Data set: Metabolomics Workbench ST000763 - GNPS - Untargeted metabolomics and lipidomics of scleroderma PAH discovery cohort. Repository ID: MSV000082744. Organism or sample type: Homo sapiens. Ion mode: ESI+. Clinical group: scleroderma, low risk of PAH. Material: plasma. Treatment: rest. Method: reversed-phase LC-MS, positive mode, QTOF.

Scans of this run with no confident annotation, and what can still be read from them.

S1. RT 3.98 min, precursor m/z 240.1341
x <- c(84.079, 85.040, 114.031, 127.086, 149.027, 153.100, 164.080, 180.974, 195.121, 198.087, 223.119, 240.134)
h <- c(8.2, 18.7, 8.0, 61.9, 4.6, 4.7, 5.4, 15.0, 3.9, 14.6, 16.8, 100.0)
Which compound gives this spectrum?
Losses from the precursor: C3H6 to 198.087. Small ions: 85.040 C3H5N2O+. Formula candidates: C11H18N3O3+ (50% of fragment height). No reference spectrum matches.

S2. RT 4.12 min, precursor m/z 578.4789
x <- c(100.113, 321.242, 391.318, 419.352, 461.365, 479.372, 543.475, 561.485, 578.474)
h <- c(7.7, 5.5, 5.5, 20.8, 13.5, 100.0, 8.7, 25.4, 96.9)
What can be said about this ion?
Small ions: 100.113 C6H14N+. Formula candidates: C35H64NO5+ (67% of fragment height). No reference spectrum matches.

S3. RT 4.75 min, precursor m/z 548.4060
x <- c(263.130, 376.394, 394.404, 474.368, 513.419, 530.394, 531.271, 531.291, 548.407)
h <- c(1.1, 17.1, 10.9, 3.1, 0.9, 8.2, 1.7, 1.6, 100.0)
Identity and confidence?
Losses from the precursor: H2O to 530.394. Formula candidates: C31H54N3O5+ (76% of fragment height); C34H55NNaO3+ (77% of fragment height). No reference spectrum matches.

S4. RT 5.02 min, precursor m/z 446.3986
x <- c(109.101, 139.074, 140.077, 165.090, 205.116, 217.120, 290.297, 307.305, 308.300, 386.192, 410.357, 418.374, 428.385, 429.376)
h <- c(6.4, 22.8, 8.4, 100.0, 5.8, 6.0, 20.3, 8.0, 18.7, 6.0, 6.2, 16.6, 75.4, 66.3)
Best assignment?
Composition C29H52NO2+; not identified further. This ion alone may not settle the call.

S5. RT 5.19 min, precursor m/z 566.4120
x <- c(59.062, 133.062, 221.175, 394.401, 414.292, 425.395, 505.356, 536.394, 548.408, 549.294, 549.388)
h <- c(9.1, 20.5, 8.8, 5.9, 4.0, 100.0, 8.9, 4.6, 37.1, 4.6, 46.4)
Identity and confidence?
Losses from the precursor: NH3 to 549.388, C2H8NO4P to 425.395. Formula candidates: C31H56N3O6+ (66% of fragment height). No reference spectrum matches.

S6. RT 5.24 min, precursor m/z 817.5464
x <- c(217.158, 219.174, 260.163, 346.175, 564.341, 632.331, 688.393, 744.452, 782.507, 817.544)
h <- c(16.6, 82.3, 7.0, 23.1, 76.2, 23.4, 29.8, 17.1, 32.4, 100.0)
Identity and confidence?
Ion C48H73N4O7+, likely [M+NH4]+ of C48H69N3O7; structure open. Likely class: Benzene and substituted derivatives.
Peaks: m/z 217.158 C15H21O+ | m/z 219.174 C15H23O+ | m/z 346.175 C18H24N3O4+ | m/z 564.341 C33H46N3O5+ | m/z 632.331 C36H46N3O7+ (C12H27N lost) | m/z 688.393 C40H54N3O7+ (C8H19N lost) | m/z 782.507 C48H68N3O6+ (H2O + NH3 lost) | m/z 817.544 C48H73N4O7+ precursor
Chance of each structure for C48H69N3O7 [M+NH4]+: CC(C)(C)c1cc(Cn2c(=O)n(Cc3cc(C(C)(C)C)c(O)c(C(C)(C)C)c3)c(=O)n(C(O)c3cc(C(C)(C)C)c(O)c(C(C)(C)C)c3)c2=O)cc(C(C)(C)C)c1O (in silico), p=0.12 | CC(C)(C)c1cc(Cn2c(=O)n(Cc3cc(C(C)(C)C)c(O)c(C(C)(C)C)c3)c(=O)n(Cc3cc(C(C)(C)C)c(O)c(C(C)(C)CO)c3)c2=O)cc(C(C)(C)C)c1O (in silico), p=0.04 | none of these, p=0.84

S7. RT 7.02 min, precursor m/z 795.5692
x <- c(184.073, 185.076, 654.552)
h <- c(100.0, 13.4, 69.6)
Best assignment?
Tentative composition C45H81NO8P+. What was isolated is the M+1 isotope of that ion.

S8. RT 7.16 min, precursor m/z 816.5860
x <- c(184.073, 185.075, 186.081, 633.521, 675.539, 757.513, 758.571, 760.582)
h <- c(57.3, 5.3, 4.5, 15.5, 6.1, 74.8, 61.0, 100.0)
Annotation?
Ion C46H84NNaO7P+, likely [M+Na]+ of C46H84NO7P; structure open. Likely class: Glycerophospholipids.
Peaks: m/z 757.513 C43H75NaO7P+ (C3H9N lost) | m/z 760.582 C46H81O6P+•

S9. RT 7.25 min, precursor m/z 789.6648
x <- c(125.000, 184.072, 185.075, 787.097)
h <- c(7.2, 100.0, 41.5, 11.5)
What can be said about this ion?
Tentative composition C44H91N3O6P+. What was isolated is the M+1 isotope of that ion.

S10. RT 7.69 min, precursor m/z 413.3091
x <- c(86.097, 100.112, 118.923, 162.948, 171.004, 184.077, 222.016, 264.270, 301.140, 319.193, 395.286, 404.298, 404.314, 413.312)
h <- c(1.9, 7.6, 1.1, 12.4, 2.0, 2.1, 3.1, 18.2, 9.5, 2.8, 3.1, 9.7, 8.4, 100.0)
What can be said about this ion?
Small ions: 100.112 C6H14N+, 86.097 C5H12N+. No formula scored well. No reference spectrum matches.

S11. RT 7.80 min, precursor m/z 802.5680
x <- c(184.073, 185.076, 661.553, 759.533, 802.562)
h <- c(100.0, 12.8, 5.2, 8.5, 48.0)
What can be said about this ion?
Tentative composition C45H82NNaO7P+. This ion alone may not settle the call.
Peaks: m/z 661.553 C43H74NaO3+ (C2H8NO4P lost) | m/z 759.533 C43H77NaO7P+ (C2H5N lost)

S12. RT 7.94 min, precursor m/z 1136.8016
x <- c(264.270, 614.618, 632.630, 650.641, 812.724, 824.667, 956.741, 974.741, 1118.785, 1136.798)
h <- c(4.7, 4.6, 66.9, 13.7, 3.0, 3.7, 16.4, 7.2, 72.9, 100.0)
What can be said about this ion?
Ion C60H114NO18+, likely [M+H]+ of C60H113NO18; structure open. Likely class: Sphingolipids.
Peaks: m/z 264.270 C18H34N+ | m/z 632.630 C42H82NO2+ | m/z 650.641 C42H84NO3+ | m/z 824.667 C48H90NO9+ | m/z 956.741 C54H102NO12+ (C6H12O6 lost) | m/z 1118.785 C60H112NO17+ (H2O lost) | m/z 1136.798 C60H114NO18+ precursor
Chance of each structure for C60H113NO18 [M+H]+: CCCCCCCCCCCCCC=CC(O)C(COC1OC(COC2OC(CO)C(OC3OC(CO)C(O)C(O)C3O)C(O)C2O)C(O)C(O)C1O)NC(=O)CCCCCCCCCCCCCCCCCCCCCCC, p=0.23 | CCCCCCCCCCCCCC=CC(O)C(COC1OC(CO)C(O)C(OC2OC(CO)C(O)C(O)C2O)C1OC1OC(CO)C(O)C(O)C1O)NC(=O)CCCCCCCCCCCCCCCCCCCCCCC, p=0.12 | CCCCCCCCCCCCCC=CC(O)C(COC1OC(CO)C(OC2OC(CO)C(OC3OC(CO)C(O)C(O)C3O)C(O)C2O)C(O)C1O)NC(=O)CCCCCCCCCCCCCCCCCCCCCCC, p=0.12 | iGb3Cer d18:1/24:0, CCCCCCCCCCCCCC=CC(O)C(COC1OC(CO)C(OC2OC(CO)C(O)C(OC3OC(CO)C(O)C(O)C3O)C2O)C(O)C1O)NC(=O)CCCCCCCCCCCCCCCCCCCCCCC, p=0.05 | none of these, p=0.48

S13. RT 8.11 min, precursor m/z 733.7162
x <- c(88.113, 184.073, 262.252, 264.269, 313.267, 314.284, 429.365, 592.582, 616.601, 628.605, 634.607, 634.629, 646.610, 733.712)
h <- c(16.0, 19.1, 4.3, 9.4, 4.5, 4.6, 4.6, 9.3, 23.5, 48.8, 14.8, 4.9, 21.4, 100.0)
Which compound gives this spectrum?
Formula candidates: C47H93N2O3+ (44% of fragment height). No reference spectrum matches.

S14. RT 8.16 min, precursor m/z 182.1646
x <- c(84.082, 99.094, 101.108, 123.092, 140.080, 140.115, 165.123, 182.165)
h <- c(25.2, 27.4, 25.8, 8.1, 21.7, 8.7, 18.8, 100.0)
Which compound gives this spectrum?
Composition C10H20N3+; not identified further.

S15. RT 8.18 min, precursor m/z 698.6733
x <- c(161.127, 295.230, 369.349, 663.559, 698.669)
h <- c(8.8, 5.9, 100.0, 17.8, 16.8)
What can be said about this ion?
Tentatively CCCCCCCCCCCCCCCCCCCC(=O)OC1CCC2(C)C(=CCC3C2CCC2(C)C(C(C)CCCC(C)C)CCC32)C1 or a related isomer (C47H84O2, [M+NH4]+). This scan alone may not settle the call.
Peaks: m/z 369.349 C27H45+
Chance of each structure for C47H84O2 [M+NH4]+: CCCCCCCCCCCCCCCCCCCC(=O)OC1CCC2(C)C(=CCC3C2CCC2(C)C(C(C)CCCC(C)C)CCC32)C1, p=0.31 | none of these, p=0.69
